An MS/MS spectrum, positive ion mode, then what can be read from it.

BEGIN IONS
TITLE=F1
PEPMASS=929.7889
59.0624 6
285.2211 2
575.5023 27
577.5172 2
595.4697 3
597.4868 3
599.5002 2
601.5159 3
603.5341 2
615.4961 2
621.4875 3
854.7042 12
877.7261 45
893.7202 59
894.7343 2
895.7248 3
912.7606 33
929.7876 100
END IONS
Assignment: Composition C57H105N2O7+; not identified further. This ion alone may not settle the call. Observed at 9.1 min.

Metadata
Source: Homo sapiens
Study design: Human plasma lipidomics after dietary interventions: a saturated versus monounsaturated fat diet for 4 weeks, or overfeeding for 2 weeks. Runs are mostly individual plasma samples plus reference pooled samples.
Material: plasma
Project: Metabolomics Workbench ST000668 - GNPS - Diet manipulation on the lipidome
